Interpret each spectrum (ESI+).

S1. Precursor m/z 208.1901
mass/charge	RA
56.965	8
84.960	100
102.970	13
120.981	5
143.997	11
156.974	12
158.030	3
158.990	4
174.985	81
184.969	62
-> Reads as inorganic or metal-containing ion. Confidence 0.80. Observed at 1.4 min.

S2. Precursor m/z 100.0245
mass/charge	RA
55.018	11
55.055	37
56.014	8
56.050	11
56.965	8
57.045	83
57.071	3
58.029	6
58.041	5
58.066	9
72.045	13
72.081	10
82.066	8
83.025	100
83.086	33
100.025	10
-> Unknown. Observed at 1.4 min.

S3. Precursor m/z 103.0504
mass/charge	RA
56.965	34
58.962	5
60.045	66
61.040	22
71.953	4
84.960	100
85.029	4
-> Losses from the precursor: C2H2O to 61.040, HNCO to 60.045. By mass alone: 60.045 C2H6NO+. Observed at 1.4 min.

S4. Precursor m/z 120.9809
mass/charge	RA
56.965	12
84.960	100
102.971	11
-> Reads as inorganic or metal-containing ion. Confidence 0.80. Observed at 1.4 min.

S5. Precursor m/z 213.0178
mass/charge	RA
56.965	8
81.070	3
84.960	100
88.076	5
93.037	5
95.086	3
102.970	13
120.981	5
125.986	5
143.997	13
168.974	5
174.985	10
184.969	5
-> Likely calcium adduct ion: CaC6H9N2O4+. This scan alone may not settle the call. Confidence 0.87. Observed at 1.4 min.

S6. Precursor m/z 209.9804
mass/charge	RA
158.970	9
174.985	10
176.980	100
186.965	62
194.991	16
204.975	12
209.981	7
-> Reads as inorganic or metal-containing ion. Confidence 0.80. Observed at 1.4 min.

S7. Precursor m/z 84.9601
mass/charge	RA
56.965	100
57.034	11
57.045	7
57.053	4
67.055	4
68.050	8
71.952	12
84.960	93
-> Losses from the precursor: CO to 56.965. Observed at 1.5 min.

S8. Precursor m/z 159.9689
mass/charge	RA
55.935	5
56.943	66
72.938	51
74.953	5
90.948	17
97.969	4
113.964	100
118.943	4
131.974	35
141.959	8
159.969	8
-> Reads as inorganic or metal-containing ion. Confidence 0.80. Observed at 1.5 min.

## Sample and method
Species: Arabidopsis thaliana
Instrument: Q Exactive
Extract: methanol-water (1:1)
Time: 6 h after wounding
Setting: ambient light
Genotype: wild type (Col)
Method: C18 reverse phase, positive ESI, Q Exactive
Material: leaves
Treatment: wounding
Project: Athaliana WT mutant 0-6h positive mode
